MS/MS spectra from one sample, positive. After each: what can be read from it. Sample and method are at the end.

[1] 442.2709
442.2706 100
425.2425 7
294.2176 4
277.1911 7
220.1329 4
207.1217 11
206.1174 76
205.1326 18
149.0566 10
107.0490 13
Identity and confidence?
C25H36N3O4+; most likely C25H35N3O4 as [M+H]+. No structure assigned. Likely class: Phenols. Estimated probability 0.86.
Candidates for C25H35N3O4 [M+H]+, with the chance of each: NCCCCN(CCCNC(=O)CCc1ccc(O)cc1)C(=O)CCc1ccc(O)cc1 (in silico): 0.11; O=C(CCc1ccc(O)cc1)NCCCCNCCCNC(=O)CCc1ccc(O)cc1 (in silico): 0.05; other: 0.84
Assigned peaks: 107.0490 = C7H7O+; 205.1326 = C12H17N2O+; 206.1174 = C12H16NO2+; 220.1329 = C13H18NO2+; 277.1911 = C16H25N2O2+; 294.2176 = C16H28N3O2+; 425.2425 = C25H33N2O4+ (NH3 lost); 442.2706 = C25H36N3O4+ (precursor)

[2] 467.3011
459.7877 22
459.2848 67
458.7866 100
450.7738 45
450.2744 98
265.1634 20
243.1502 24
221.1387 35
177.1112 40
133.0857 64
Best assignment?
Losses from the precursor: NH3 to 450.2744.

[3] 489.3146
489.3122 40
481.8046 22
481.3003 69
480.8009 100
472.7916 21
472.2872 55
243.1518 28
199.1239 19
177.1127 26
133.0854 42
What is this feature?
Losses from the precursor: NH3 to 472.2872.

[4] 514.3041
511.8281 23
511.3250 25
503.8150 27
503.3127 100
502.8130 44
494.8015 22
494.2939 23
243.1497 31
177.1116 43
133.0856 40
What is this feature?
No confident match or formula.

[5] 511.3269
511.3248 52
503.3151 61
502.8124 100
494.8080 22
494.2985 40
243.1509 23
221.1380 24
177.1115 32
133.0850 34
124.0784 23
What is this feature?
Losses from the precursor: NH3 to 494.2985.

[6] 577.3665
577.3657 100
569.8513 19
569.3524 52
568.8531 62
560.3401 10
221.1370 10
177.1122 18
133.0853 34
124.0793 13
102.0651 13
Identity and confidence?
Losses from the precursor: NH3 to 560.3401. Low-mass fragments fit 102.0651 C3H8N3O+.

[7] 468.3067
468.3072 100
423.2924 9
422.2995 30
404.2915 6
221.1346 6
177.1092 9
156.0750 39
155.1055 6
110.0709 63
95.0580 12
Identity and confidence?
C24H42N3O6+; most likely C24H41N3O6 as [M+H]+. No structure assigned. Estimated probability 0.89.
Assigned peaks: 110.0709 = C5H8N3+; 404.2915 = C23H38N3O3+ (CH2O2 + H2O lost); 422.2995 = C23H40N3O4+ (CH2O2 lost); 468.3072 = C24H42N3O6+ (precursor)

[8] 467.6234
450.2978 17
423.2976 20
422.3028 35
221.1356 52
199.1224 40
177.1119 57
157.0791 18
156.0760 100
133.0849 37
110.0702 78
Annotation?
Low-mass fragments fit 156.0760 C6H10N3O2+.

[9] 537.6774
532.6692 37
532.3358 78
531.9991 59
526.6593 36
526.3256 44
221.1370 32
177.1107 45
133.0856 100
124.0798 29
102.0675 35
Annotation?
No annotation.

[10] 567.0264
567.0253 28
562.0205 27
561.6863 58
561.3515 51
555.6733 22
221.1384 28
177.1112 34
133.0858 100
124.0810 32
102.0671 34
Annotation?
No confident match or formula.

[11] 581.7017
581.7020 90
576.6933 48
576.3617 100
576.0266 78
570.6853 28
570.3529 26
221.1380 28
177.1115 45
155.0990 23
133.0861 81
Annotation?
Not annotated.

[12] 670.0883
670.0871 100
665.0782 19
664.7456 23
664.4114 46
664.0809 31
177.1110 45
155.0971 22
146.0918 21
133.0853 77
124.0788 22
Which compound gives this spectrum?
Unknown.

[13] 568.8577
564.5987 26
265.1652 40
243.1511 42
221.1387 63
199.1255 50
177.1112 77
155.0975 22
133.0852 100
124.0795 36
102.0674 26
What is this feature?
Unassigned.

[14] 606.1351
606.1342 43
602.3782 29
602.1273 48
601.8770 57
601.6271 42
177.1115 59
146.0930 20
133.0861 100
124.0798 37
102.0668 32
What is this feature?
No annotation.

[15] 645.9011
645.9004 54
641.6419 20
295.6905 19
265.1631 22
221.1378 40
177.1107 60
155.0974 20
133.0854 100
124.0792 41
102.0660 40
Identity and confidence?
Unassigned.

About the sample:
Source: Homo sapiens
MS platform: maXis
Study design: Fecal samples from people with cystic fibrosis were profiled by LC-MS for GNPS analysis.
This injection: clinical group: cystic fibrosis; material: feces
Dataset: CF Fecal study
MassIVE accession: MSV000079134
